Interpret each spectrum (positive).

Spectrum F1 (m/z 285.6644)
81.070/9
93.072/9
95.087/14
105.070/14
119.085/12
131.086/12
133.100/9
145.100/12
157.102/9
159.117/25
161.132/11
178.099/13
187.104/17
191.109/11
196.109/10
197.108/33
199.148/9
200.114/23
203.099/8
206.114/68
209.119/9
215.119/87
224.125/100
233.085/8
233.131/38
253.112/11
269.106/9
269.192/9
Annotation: Fragments with one fitting formula: 81.070 C6H9+. No formula scored well. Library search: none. RT 317 s.

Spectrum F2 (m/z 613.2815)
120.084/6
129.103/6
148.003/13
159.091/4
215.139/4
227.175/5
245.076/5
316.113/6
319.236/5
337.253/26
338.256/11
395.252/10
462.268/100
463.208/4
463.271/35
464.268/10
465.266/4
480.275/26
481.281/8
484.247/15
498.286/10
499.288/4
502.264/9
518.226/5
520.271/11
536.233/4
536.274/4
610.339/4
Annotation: Tentative composition C26H49N2O10S2+. Confidence 0.71. RT 281 s.
Fragment ions: 227.175 C12H23N2O2+; 395.252 C25H35N2S+; 462.268 C22H40NO9+; 463.208 C24H35N2O3S2+; 464.268 C22H42NO7S+; 484.247 C25H40O7S+•; 520.271 C25H44O9S+•; 536.233 C24H42NO8S2+ loss of C2H7NO2
Chance of each structure for C26H45NO10S2 [M+NH4]+: 3-Sulfocholyltaurine, CC(CCC(=O)NCCS(=O)(=O)O)C1CCC2C3C(O)CC4CC(OS(=O)(=O)O)CCC4(C)C3CC(O)C12C 0.42; CC(CCC(=O)NCCS(=O)(=O)O)C1CCC2C3C(OS(=O)(=O)O)CC4CC(O)CCC4(C)C3CC(O)C12C 0.06; something else 0.52

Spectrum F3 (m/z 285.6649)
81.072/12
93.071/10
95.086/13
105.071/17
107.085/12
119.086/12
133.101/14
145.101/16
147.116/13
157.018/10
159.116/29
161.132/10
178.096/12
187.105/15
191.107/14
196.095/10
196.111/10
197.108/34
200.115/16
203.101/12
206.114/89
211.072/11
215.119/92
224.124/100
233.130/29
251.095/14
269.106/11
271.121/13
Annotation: No formula scored well. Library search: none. RT 309 s.

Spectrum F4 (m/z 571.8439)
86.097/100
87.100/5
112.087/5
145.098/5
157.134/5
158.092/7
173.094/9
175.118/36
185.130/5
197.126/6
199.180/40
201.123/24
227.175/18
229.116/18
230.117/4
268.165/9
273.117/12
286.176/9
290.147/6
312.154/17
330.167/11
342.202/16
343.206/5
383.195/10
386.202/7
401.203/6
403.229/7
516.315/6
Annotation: Fragments with one fitting formula: 158.092 C6H12N3O2+, 157.134 C8H17N2O+. No formula scored well. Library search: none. RT 274 s.

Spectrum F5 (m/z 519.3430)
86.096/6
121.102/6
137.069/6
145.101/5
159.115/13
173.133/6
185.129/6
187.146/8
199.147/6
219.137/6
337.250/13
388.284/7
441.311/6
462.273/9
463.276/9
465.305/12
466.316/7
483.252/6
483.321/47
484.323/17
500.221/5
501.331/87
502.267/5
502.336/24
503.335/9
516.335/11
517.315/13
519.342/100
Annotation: Tentative composition C29H47N2O6+. Confidence 0.87. RT 291 s.
Fragment ions: 86.096 C5H12N+; 121.102 C9H13+; 145.101 C11H13+; 185.129 C9H17N2O2+; 219.137 C14H19O2+; 388.284 C24H38NO3+; 441.311 C27H41N2O3+ loss of C2H6O3; 462.273 C25H38N2O6+•; 466.316 C26H44NO6+ loss of C3H3N; 483.321 C29H43N2O4+ loss of 2 H2O; 501.331 C29H45N2O5+ loss of H2O; 519.342 C29H47N2O6+ precursor

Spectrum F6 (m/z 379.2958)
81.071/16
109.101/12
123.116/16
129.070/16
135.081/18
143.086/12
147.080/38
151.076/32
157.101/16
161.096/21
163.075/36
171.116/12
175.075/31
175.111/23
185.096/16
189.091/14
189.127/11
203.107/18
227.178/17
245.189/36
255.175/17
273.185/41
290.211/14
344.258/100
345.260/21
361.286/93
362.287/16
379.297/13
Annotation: Likely formula C22H38N2O3 ([M+H]+, ion C22H39N2O3+). Confidence 0.77. RT 313 s.
Fragment ions: 109.101 C8H13+; 123.116 C9H15+; 129.070 C10H9+; 135.081 C9H11O+; 143.086 C11H11+; 147.080 C10H11O+; 151.076 C9H11O2+; 157.101 C12H13+; 161.096 C11H13O+; 163.075 C10H11O2+; 171.116 C13H15+; 175.075 C11H11O2+; 175.111 C12H15O+; 185.096 C13H13O+; 189.091 C12H13O2+; 189.127 C13H17O+; 203.107 C13H15O2+; 245.189 C17H25O+; 290.211 C18H28NO2+ loss of C4H11NO; 344.258 C22H34NO2+ loss of H2O + NH3; 361.286 C22H37N2O2+ loss of H2O; 379.297 C22H39N2O3+ precursor

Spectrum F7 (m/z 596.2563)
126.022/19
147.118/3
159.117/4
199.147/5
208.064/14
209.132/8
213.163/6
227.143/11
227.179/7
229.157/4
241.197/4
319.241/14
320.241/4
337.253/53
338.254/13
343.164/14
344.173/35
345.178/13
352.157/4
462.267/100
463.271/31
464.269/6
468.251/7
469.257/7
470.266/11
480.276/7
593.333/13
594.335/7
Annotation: Composition C26H46NO10S2+; not identified further. Class: Steroids and steroid derivatives. Confidence 0.98. RT 277 s.
Fragment ions: 126.022 C2H8NO3S+; 159.117 C12H15+; 208.064 C7H14NO4S+; 209.132 C16H17+; 213.163 C16H21+; 227.143 C16H19O+; 227.179 C17H23+; 319.241 C24H31+; 337.253 C24H33O+; 343.164 C17H29NO2S2+•; 344.173 C13H30NO7S+

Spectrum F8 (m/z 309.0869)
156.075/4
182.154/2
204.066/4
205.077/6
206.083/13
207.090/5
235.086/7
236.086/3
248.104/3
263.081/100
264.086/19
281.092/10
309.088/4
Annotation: Likely Flazin, O=C(O)c1cc2c([nH]c3ccccc32)c(-c2ccc(CO)o2)n1 (C17H12N2O4, [M+H]+). Class: Harmala alkaloids. Confidence 0.80. RT 273 s.
Fragment ions: 204.066 C11H10NO3+; 205.077 C14H9N2+; 206.083 C14H10N2+•; 235.086 C15H11N2O+ loss of C2H2O3; 263.081 C16H11N2O2+ loss of CH2O2; 281.092 C16H13N2O3+ loss of CO; 309.088 C17H13N2O4+ precursor
Chance of each structure for C17H12N2O4 [M+H]+: Flazin, O=C(O)c1cc2c([nH]c3ccccc32)c(-c2ccc(CO)o2)n1 0.80; something else 0.20

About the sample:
Organism: Mus musculus
Acquired on: maXis
Preparation in this study: C18 reversed-phase UHPLC, Bruker maXis Impact QTOF, positive polarity LC-MS/MS.
Sample: method: C18 reversed-phase UHPLC, positive mode, maXis Impact
Data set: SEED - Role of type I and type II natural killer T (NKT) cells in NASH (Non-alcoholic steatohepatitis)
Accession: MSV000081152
